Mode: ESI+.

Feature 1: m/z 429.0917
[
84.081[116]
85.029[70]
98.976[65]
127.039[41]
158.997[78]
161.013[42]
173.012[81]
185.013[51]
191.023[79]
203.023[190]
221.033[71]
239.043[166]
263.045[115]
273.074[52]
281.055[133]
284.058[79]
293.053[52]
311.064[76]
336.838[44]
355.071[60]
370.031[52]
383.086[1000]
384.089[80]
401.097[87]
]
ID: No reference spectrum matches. No formula scored well. Losses from the precursor: CH2O2 to 383.086. Small ions: 85.029 C4H5O2+, 84.081 C5H10N+. Retention 20 s.

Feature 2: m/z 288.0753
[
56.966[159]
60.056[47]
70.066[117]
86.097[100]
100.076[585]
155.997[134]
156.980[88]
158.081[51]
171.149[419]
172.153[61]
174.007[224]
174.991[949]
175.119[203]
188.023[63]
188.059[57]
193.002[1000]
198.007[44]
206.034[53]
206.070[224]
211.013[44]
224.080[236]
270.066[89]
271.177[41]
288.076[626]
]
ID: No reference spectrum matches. Candidate ion formulas, none certain: C8H20NO6P2+ (score 0.62, explains 77%). If right, neutral C8H19NO6P2, [M+H]+. Assuming C8H20NO6P2+: assigned ions: 270.066 C8H18NO5P2+, 206.034 C3H14NO5P2+, 193.002 C2H11O6P2+, 188.023 C3H12NO4P2+, 174.991 C2H9O5P2+, 174.007 C2H10NO4P2+, 158.081 C7H12NO3+, 155.997 C2H8NO3P2+, 100.076 C5H10NO+, 86.097 C5H12N+, 70.066 C4H8N+. Retention 22 s.

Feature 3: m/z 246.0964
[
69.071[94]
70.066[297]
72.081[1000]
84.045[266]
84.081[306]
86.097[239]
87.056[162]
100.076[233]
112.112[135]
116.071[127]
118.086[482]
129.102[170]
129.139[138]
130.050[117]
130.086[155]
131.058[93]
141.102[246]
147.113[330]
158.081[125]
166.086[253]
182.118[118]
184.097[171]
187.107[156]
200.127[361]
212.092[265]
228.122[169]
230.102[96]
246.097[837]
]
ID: The ion is C10H16NO6+. This scan alone may not settle the call. (p = 0.90). Retention 30 s.
Annotated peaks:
69.071 C5H9+
70.066 C4H8N+
72.081 C4H10N+
84.045 C4H6NO+
84.081 C5H10N+
86.097 C5H12N+
100.076 C5H10NO+
112.112 C7H14N+
116.071 C5H10NO2+
118.086 C5H12NO2+
130.050 C5H8NO3+
130.086 C6H12NO2+
158.081 C7H12NO3+ loss of C3H4O3
166.086 C9H12NO2+ loss of CH4O4
184.097 C9H14NO3+ loss of CH2O3
246.097 C10H16NO6+ (precursor)

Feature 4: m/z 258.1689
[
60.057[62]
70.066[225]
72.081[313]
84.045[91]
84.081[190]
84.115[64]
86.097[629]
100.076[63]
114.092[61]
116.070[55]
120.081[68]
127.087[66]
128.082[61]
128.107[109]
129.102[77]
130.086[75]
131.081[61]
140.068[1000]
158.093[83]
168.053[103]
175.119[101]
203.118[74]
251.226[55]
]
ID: Ion formula probably C13H24NO4+. This scan alone may not settle the call. (p = 0.80). Retention 40 s.
Annotated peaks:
70.066 C4H8N+
72.081 C4H10N+
84.045 C4H6NO+
84.081 C5H10N+
86.097 C5H12N+
100.076 C5H10NO+
114.092 C6H12NO+
116.070 C5H10NO2+
120.081 C8H10N+
128.107 C7H14NO+
130.086 C6H12NO2+
Possible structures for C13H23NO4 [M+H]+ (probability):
4-oxo-4-(2,2,6,6-tetramethylpiperidin-4-yl)oxybutanoic acid, CC1(C)CC(OC(=O)CCC(=O)O)CC(C)(C)N1, p=0.32
COC(=O)CC(=O)OC1CC(C)(C)NC(C)(C)C1, p=0.05
none of these, p=0.63

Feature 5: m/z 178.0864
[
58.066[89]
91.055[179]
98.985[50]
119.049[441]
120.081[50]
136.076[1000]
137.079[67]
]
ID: Likely formula C10H11NO2 ([M+H]+, ion C10H12NO2+). (p = 0.72). Retention 62 s.
Annotated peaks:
58.066 C3H8N+
91.055 C7H7+ loss of C3H5NO2
119.049 C8H7O+ loss of C2H5NO
120.081 C8H10N+ loss of C2H2O2
136.076 C8H10NO+ loss of C2H2O

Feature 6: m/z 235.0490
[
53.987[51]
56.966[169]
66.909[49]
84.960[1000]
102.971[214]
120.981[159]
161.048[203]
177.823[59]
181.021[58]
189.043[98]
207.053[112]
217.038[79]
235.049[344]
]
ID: Reads as calcium adduct ion (CaC7H15O6+). (p = 0.77). Retention 109 s.

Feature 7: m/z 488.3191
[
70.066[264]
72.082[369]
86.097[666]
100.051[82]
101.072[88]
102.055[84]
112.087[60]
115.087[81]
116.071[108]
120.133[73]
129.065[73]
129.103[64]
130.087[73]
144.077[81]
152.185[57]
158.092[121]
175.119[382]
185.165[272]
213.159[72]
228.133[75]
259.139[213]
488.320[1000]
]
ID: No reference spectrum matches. No formula scored well. Small ions: 158.092 C6H12N3O2+, 130.087 C6H12NO2+, 129.103 C6H13N2O+, 129.065 C5H9N2O2+, 116.071 C5H10NO2+, 115.087 C5H11N2O+, 102.055 C4H8NO2+, 101.072 C4H9N2O+, 86.097 C5H12N+, 72.082 C4H10N+, 70.066 C4H8N+. Retention 142 s.

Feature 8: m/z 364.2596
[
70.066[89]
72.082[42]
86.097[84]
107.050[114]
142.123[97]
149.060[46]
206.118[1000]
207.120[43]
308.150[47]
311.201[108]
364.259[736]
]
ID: Likely formula C20H33N3O3 ([M+H]+, ion C20H34N3O3+). (p = 0.78). Retention 152 s.
Annotated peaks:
70.066 C4H8N+
72.082 C4H10N+
86.097 C5H12N+
107.050 C7H7O+
142.123 C8H16NO+
149.060 C9H9O2+
206.118 C12H16NO2+
364.259 C20H34N3O3+ (precursor)
Possible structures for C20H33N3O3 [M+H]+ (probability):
CCCC(=O)NCCCCNCCCNC(=O)CCc1ccc(O)cc1 (in silico), p=0.17
none of these, p=0.83

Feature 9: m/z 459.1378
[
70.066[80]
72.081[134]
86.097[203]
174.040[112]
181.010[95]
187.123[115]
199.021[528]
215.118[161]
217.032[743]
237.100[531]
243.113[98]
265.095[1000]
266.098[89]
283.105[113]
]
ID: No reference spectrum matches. No formula scored well. Small ions: 86.097 C5H12N+, 72.081 C4H10N+, 70.066 C4H8N+. Retention 158 s.

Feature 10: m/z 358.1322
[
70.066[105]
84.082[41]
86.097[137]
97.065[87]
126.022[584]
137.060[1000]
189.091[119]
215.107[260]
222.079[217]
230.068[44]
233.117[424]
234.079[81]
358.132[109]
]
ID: Likely formula C16H23NO6S ([M+H]+, ion C16H24NO6S+). (p = 0.90). Retention 174 s.
Annotated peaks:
70.066 C4H8N+
84.082 C5H10N+
86.097 C5H12N+
97.065 C6H9O+
126.022 C2H8NO3S+
137.060 C8H9O2+
189.091 C12H13O2+
215.107 C14H15O2+
222.079 C8H16NO4S+
233.117 C14H17O3+
234.079 C9H16NO4S+
358.132 C16H24NO6S+ (precursor)
Possible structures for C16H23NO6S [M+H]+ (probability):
Cc1cc(O)cc2c1OC(C)(CCC(=O)NCCS(=O)(=O)O)CC2 (in silico), p=0.18
none of these, p=0.82

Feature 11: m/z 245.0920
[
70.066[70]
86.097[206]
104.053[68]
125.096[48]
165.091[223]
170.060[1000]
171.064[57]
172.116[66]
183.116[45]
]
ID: Likely formula C13H12N2O3 ([M+H]+, ion C13H13N2O3+). (p = 0.73). Retention 189 s.
Annotated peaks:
70.066 C4H8N+
170.060 C11H8NO+ loss of C2H5NO2
Possible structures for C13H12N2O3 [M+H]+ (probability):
Indolyl-3-acryloylglycine, O=C(O)CNC(=O)C=Cc1c[nH]c2ccccc12, p=0.29
none of these, p=0.71

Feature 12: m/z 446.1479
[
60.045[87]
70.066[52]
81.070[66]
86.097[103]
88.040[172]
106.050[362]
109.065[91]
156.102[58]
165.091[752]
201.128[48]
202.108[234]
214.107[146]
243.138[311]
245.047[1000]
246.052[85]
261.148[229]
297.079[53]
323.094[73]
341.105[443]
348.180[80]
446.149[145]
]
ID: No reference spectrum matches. Candidate ion formulas, none certain: C19H28NO9S+ (score 0.85, explains 97%); C21H25N3O6P+ (score 0.08, explains 97%). Assuming C19H28NO9S+: peaks explained: 348.180 C19H26NO5+, 341.105 C16H21O6S+, 323.094 C16H19O5S+, 297.079 C14H17O5S+, 261.148 C16H21O3+, 243.138 C16H19O2+, 214.107 C10H16NO4+, 202.108 C9H16NO4+, 201.128 C14H17O+, 165.091 C10H13O2+, 156.102 C8H14NO2+, 109.065 C7H9O+, 81.070 C6H9+. Retention 190 s.

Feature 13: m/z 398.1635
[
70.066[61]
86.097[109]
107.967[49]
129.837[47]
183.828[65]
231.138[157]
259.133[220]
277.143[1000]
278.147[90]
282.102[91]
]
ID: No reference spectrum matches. Candidate ion formulas, none certain: C19H28NO6S+ (score 0.42, explains 73%). Small ions: 86.097 C5H12N+, 70.066 C4H8N+. Retention 201 s.

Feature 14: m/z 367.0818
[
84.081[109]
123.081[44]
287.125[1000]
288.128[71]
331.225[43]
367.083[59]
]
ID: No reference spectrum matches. No formula scored well. Losses from the precursor: SO3 to 287.125. Small ions: 84.081 C5H10N+. Retention 209 s.

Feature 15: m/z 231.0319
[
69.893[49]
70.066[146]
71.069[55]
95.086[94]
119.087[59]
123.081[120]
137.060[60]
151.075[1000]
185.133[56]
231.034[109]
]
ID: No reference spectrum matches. No formula scored well. Losses from the precursor: SO3 to 151.075. Small ions: 123.081 C8H11O+, 95.086 C7H11+. Retention 212 s.

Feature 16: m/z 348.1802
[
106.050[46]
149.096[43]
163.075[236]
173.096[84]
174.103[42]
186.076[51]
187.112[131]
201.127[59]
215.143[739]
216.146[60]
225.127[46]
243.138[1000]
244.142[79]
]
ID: Ion formula probably C19H26NO5+. (p = 0.83). Retention 216 s.
Annotated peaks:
106.050 C3H8NO3+
149.096 C10H13O+
163.075 C10H11O2+
173.096 C12H13O+
186.076 C8H12NO4+
187.112 C13H15O+
201.127 C14H17O+
215.143 C15H19O+
225.127 C16H17O+
243.138 C16H19O2+

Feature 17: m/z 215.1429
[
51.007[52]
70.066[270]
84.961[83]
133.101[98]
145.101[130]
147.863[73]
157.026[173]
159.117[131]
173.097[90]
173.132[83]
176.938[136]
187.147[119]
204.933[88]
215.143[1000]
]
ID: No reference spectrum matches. No formula scored well. Losses from the precursor: CO to 187.147, C2H2O to 173.132, C3H6 to 173.097. Small ions: 159.117 C12H15+, 145.101 C11H13+, 133.101 C10H13+. Retention 216 s.

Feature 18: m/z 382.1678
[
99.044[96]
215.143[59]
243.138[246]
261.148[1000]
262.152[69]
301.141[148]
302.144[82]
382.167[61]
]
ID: Ion formula probably C19H28NO5S+. (p = 0.90). Retention 217 s.
Annotated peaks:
99.044 C5H7O2+
215.143 C15H19O+
243.138 C16H19O2+
261.148 C16H21O3+
382.167 C19H28NO5S+ (precursor)

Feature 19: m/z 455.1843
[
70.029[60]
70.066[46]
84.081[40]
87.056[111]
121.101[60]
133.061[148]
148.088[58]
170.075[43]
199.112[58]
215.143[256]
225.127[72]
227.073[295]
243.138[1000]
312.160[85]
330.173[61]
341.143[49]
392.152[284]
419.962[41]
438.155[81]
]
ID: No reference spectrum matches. Candidate ion formulas, none certain: C21H31N2O7S+ (score 0.67, explains 86%); C24H28ClN4O3+ (score 0.31, explains 86%). Assuming C21H31N2O7S+: assigned ions: 392.152 C20H26NO5S+, 341.143 C17H25O5S+, 330.173 C16H28NO4S+, 312.160 C19H22NO3+, 243.138 C16H19O2+, 227.073 C11H15O3S+, 215.143 C15H19O+, 199.112 C14H15O+, 133.061 C4H9N2O3+, 121.101 C9H13+, 87.056 C3H7N2O+, 84.081 C5H10N+, 70.066 C4H8N+, 70.029 C3H4NO+. Retention 218 s.

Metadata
Sample origin: Rattus norvegicus
MS platform: Q Exactive
Preparation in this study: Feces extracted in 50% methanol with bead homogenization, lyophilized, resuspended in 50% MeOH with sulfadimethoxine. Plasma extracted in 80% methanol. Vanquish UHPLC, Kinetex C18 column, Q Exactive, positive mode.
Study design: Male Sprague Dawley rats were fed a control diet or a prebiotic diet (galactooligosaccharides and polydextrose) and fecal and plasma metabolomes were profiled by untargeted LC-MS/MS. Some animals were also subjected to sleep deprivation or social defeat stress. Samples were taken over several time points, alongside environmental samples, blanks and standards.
Strain: Sprague Dawley
Treatment: prebiotic diet (GOS and polydextrose)
Method: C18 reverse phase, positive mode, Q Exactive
Material: feces
Sleep: sleep deprivation
Time: time point 3
Extract: methanol-water methanol-water (1:1)
Latitude and longitude as deposited: 42.06 N, 87.67 W
Dataset: ONR Primary - Stool and Plasma
Keywords: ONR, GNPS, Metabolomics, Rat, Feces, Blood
